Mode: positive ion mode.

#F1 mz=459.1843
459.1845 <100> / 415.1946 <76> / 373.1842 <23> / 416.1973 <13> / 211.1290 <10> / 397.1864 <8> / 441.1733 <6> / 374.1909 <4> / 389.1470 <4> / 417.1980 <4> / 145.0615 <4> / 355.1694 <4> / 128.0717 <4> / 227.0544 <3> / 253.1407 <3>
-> Neutral losses: CO2 to 415.1946, C3H2O3 to 373.1842. Formula candidates: C23H25F2N4O4+ (score 0.30, explains 86%). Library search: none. Elutes at 3.5 min.

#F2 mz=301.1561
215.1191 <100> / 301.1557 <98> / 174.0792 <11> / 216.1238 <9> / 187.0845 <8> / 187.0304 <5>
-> C17H21N2O3+; most likely C17H20N2O3 as [M+H]+. No structure assigned. Elutes at 3.5 min.
Annotated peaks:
301.1557 precursor
215.1191 C13H15N2O+ (loss of C4H6O2)

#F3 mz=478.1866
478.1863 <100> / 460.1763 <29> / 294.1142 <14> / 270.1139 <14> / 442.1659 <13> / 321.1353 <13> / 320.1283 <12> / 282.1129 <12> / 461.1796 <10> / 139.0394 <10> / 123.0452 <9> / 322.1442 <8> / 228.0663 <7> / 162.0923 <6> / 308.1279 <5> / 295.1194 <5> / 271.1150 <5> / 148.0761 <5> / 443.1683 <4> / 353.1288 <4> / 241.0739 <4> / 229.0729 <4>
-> C27H28NO7+; most likely C27H27NO7 as [M+H]+. No structure assigned. Elutes at 3.7 min.
Annotated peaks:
478.1863 precursor
460.1763 C27H26NO6+ (loss of H2O)
442.1659 C27H24NO5+ (loss of 2 H2O)
321.1353 C17H21O6+
294.1142 C18H16NO3+
270.1139 C16H16NO3+
241.0739 C11H13O6+
229.0729 C10H13O6+
228.0663 C13H10NO3+
162.0923 C10H12NO+
148.0761 C9H10NO+
139.0394 C7H7O3+
123.0452 C7H7O2+

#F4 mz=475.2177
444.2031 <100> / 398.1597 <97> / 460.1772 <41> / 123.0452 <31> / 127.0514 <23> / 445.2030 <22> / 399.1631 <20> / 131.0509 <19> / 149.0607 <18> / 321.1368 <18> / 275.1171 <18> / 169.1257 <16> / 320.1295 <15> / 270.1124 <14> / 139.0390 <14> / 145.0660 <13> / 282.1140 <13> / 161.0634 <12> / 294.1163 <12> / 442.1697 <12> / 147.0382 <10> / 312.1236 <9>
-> Best ion formula, uncertain: C22H35O11+. This scan alone may not settle the call. Elutes at 3.7 min.
Annotated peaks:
275.1171 C12H19O7+
149.0607 C9H9O2+
145.0660 C10H9O+
139.0390 C7H7O3+
131.0509 C9H7O+
123.0452 C7H7O2+

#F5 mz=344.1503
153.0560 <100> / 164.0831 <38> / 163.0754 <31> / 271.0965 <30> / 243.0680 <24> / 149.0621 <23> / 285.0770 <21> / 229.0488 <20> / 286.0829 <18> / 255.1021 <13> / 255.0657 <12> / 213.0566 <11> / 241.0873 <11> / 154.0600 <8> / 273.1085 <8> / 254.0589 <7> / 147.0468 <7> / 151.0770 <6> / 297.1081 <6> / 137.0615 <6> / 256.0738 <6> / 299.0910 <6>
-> Best ion formula, uncertain: C19H22NO5+. Elutes at 3.9 min.
Annotated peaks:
285.0770 C16H13O5+ (loss of C3H9N)
271.0965 C16H15O4+ (loss of C3H7NO)
255.1021 C16H15O3+ (loss of C3H7NO2)
255.0657 C15H11O4+ (loss of C4H11NO)
243.0680 C14H11O4+
241.0873 C15H13O3+
213.0566 C13H9O3+
163.0754 C10H11O2+
153.0560 C8H9O3+
151.0770 C9H11O2+
149.0621 C9H9O2+
147.0468 C9H7O2+
137.0615 C8H9O2+

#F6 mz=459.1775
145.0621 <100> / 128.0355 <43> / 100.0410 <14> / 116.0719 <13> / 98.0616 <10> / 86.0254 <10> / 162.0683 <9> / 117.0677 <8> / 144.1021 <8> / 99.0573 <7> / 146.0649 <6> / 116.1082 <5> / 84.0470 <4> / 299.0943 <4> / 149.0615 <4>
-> Small ions: 128.0355 C5H6NO3+, 116.0719 C5H10NO2+, 100.0410 C4H6NO2+, 99.0573 C4H7N2O+, 86.0254 C3H4NO2+. Formula candidates: C23H27N2O8+ (score 0.13, explains 93%). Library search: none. Elutes at 3.9 min.

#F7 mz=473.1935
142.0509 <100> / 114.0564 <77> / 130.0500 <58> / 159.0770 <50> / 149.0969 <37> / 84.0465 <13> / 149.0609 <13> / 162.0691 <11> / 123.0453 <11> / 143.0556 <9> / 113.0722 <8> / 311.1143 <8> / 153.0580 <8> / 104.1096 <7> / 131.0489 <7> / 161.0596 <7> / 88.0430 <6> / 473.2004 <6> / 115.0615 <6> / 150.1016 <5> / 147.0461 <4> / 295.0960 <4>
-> Small ions: 114.0564 C5H8NO2+, 113.0722 C5H9N2O+, 84.0465 C4H6NO+. No formula scored well. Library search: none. Elutes at 3.9 min.

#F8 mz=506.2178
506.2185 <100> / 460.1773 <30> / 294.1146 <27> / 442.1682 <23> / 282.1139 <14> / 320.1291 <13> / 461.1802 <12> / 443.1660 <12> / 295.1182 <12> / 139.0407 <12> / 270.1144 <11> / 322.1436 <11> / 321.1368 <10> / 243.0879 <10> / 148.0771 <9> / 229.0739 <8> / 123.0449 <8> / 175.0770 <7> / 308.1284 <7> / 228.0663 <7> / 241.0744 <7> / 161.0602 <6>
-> Best ion formula, uncertain: C29H32NO7+. Elutes at 4.0 min.
Annotated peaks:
506.2185 precursor
460.1773 C27H26NO6+ (loss of C2H6O)
442.1682 C27H24NO5+ (loss of C2H8O2)
321.1368 C17H21O6+
320.1291 C20H18NO3+
294.1146 C18H16NO3+
282.1139 C17H16NO3+
270.1144 C16H16NO3+
243.0879 C11H15O6+
241.0744 C11H13O6+
229.0739 C10H13O6+
228.0663 C13H10NO3+
175.0770 C11H11O2+
161.0602 C10H9O2+
148.0771 C9H10NO+
139.0407 C7H7O3+
123.0449 C7H7O2+

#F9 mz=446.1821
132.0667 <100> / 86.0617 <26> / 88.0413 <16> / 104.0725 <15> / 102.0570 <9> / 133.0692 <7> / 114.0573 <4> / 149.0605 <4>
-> Small ions: 132.0667 C5H10NO3+, 104.0725 C4H10NO2+, 102.0570 C4H8NO2+, 88.0413 C3H6NO2+, 86.0617 C4H8NO+. No formula scored well. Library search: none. Elutes at 4.0 min.

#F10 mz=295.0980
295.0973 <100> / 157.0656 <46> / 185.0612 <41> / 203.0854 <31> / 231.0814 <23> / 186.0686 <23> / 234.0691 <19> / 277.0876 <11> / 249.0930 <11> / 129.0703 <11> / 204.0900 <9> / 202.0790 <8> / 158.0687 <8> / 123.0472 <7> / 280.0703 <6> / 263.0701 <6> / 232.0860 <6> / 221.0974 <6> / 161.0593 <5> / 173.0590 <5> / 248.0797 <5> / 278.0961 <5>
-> C18H15O4+; most likely C18H14O4 as [M+H]+. No structure assigned. Elutes at 4.0 min.
Chance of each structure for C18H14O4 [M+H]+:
Oc1ccc(C=Cc2cc(O)c3c(O)cccc3c2)cc1O (in silico), p=6%
Oc1ccc(C=Cc2cc(O)c(O)c3ccccc23)cc1O (in silico), p=4%
other, p=90%
Annotated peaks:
295.0973 precursor
277.0876 C18H13O3+ (loss of H2O)
249.0930 C17H13O2+ (loss of CH2O2)
231.0814 C17H11O+ (loss of CH2O2 + H2O)
221.0974 C16H13O+ (loss of C2H2O3)
185.0612 C12H9O2+
157.0656 C11H9O+
129.0703 C10H9+

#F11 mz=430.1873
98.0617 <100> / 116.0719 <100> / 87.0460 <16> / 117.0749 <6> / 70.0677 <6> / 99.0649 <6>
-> Small ions: 116.0719 C5H10NO2+, 87.0460 C4H7O2+. Formula candidates: C18H33NNaO7S+ (score 0.11, explains 87%). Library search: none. Elutes at 4.1 min.

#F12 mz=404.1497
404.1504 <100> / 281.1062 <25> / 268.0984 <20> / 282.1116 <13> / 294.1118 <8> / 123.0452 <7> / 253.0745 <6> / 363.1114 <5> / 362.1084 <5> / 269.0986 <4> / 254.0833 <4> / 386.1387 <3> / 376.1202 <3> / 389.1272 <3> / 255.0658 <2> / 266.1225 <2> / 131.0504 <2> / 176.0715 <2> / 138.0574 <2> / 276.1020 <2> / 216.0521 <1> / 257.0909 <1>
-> C24H22NO5+; most likely C24H21NO5 as [M+H]+. No structure assigned. Elutes at 4.1 min.
Annotated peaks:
404.1504 precursor
386.1387 C24H20NO4+ (loss of H2O)
376.1202 C22H18NO5+ (loss of C2H4)
362.1084 C21H16NO5+ (loss of C3H6)
269.0986 C20H13O+
268.0984 C16H14NO3+
255.0658 C15H11O4+
254.0833 C15H12NO3+
176.0715 C10H10NO2+
138.0574 C7H8NO2+
131.0504 C9H7O+
123.0452 C7H7O2+

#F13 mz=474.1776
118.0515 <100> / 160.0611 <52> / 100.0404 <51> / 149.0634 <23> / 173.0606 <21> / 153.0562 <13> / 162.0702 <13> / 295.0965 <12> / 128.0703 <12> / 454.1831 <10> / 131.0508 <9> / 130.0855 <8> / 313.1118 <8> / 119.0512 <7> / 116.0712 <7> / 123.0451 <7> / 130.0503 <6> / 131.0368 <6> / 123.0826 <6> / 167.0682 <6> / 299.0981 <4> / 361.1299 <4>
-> Small ions: 123.0826 C8H11O+, 116.0712 C5H10NO2+, 100.0404 C4H6NO2+. No formula scored well. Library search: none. Elutes at 4.2 min.

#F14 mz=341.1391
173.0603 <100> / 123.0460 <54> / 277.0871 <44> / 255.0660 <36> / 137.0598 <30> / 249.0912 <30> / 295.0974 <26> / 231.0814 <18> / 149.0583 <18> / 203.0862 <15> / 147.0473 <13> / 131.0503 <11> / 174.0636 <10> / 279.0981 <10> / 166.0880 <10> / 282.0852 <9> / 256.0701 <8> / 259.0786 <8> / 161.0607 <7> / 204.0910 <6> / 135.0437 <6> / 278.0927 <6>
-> Best ion formula, uncertain: C20H21O5+. Elutes at 4.2 min.
Annotated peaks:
295.0974 C18H15O4+ (loss of C2H6O)
277.0871 C18H13O3+ (loss of C2H8O2)
259.0786 C18H11O2+ (loss of C2H10O3)
255.0660 C15H11O4+ (loss of C5H10O)
249.0912 C17H13O2+ (loss of C3H8O3)
231.0814 C17H11O+
203.0862 C16H11+
173.0603 C11H9O2+
161.0607 C10H9O2+
137.0598 C8H9O2+
131.0503 C9H7O+
123.0460 C7H7O2+

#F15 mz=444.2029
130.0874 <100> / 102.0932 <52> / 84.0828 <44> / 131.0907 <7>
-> Formula candidates: C24H30NO7+ (score 0.50, explains 82%). Under C24H30NO7+: fragments: 130.0874 C6H12NO2+, 102.0932 C5H12NO+, 84.0828 C5H10N+. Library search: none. Elutes at 4.3 min.

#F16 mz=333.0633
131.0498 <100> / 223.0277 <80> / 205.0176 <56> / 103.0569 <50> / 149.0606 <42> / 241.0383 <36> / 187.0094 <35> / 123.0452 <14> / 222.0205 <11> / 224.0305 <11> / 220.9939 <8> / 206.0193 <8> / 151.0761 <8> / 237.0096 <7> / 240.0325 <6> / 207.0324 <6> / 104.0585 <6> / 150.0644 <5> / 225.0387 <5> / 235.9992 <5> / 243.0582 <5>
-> Likely Sulfadimethoxine, COc1cc(NS(=O)(=O)c2ccc(N)cc2)nc(OC)n1 (C12H14N4O4S, [M+Na]+). Another ion of the same compound would help confirm this. Elutes at 4.4 min.
Annotated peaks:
241.0383 C6H10N4NaO3S+ (loss of C6H4O)
225.0387 C9H6N4NaO2+
223.0277 C6H8N4NaO2S+
222.0205 C8H9NNaO3S+
205.0176 C6H6N4NaOS+
151.0761 C9H11O2+
149.0606 C9H9O2+
131.0498 C9H7O+
123.0452 C7H7O2+

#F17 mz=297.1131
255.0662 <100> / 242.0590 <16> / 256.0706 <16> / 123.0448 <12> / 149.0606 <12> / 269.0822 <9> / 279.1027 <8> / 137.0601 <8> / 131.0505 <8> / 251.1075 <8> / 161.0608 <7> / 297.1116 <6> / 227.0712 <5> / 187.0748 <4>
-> C18H17O4+; most likely C18H16O4 as [M+H]+. No structure assigned. Elutes at 4.4 min.
Annotated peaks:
297.1116 precursor
279.1027 C18H15O3+ (loss of H2O)
269.0822 C16H13O4+ (loss of C2H4)
255.0662 C15H11O4+ (loss of C3H6)
251.1075 C17H15O2+ (loss of CH2O2)
227.0712 C14H11O3+ (loss of C4H6O)
161.0608 C10H9O2+
149.0606 C9H9O2+
137.0601 C8H9O2+
131.0505 C9H7O+
123.0448 C7H7O2+

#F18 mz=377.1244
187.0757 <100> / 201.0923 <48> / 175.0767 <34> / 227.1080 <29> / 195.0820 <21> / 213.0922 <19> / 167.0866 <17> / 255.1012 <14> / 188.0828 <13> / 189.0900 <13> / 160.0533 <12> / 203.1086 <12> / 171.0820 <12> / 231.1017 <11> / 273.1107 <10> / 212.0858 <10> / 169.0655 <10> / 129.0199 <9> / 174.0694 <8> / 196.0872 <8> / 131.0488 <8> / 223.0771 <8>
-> C19H21O8+; most likely C19H20O8 as [M+H]+. No structure assigned. Elutes at 4.4 min.
Annotated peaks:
231.1017 C14H15O3+
227.1080 C15H15O2+
223.0771 C15H11O2+
213.0922 C14H13O2+
203.1086 C13H15O2+
201.0923 C13H13O2+
195.0820 C14H11O+
187.0757 C12H11O2+
175.0767 C11H11O2+
171.0820 C12H11O+
169.0655 C12H9O+
167.0866 C13H11+
129.0199 C5H5O4+

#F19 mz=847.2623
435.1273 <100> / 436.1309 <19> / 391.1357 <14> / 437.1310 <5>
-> C38H48NaO20+; most likely C19H24O10 as [2M+Na]+. No structure assigned. Another ion of the same compound would help confirm this. Elutes at 4.5 min.

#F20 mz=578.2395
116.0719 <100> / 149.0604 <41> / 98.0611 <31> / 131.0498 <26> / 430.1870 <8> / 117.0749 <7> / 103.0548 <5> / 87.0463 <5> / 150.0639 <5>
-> Small ions: 116.0719 C5H10NO2+, 87.0463 C4H7O2+. No formula scored well. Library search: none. Elutes at 4.5 min.

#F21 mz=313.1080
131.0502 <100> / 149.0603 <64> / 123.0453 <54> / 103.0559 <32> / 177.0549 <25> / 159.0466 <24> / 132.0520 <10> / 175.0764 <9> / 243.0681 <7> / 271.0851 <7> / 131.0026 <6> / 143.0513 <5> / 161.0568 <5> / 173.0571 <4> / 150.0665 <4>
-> C18H17O5+; most likely C18H16O5 as [M+H]+. No structure assigned. Elutes at 4.6 min.
Annotated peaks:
243.0681 C14H11O4+ (loss of C4H6O)
177.0549 C10H9O3+
175.0764 C11H11O2+
159.0466 C10H7O2+
149.0603 C9H9O2+
143.0513 C10H7O+
131.0502 C9H7O+
123.0453 C7H7O2+
103.0559 C8H7+

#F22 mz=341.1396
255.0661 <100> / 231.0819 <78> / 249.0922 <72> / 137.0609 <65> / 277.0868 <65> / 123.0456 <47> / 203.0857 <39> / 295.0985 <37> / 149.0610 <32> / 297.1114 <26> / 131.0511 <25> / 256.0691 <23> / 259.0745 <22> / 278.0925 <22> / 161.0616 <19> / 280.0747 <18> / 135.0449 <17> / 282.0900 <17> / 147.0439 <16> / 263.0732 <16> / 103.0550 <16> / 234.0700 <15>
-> Best ion formula, uncertain: C20H21O5+. Elutes at 4.6 min.
Annotated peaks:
295.0985 C18H15O4+ (loss of C2H6O)
277.0868 C18H13O3+ (loss of C2H8O2)
263.0732 C17H11O3+ (loss of C3H10O2)
255.0661 C15H11O4+ (loss of C5H10O)
249.0922 C17H13O2+ (loss of C3H8O3)
231.0819 C17H11O+
203.0857 C16H11+
161.0616 C10H9O2+
149.0610 C9H9O2+
147.0439 C9H7O2+
137.0609 C8H9O2+
135.0449 C8H7O2+
131.0511 C9H7O+
123.0456 C7H7O2+
103.0550 C8H7+

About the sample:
Source given for the study: food metagenome
Acquired on: maXis
Method: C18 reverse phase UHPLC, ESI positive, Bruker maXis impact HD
Food category: food_source_plant
Extract: ethanol-water (19:1)
Setting: solid material, frozen
Material: Betel_nut_leaf
Title: GFOP - Food - Beverage - Data set 1
Accession: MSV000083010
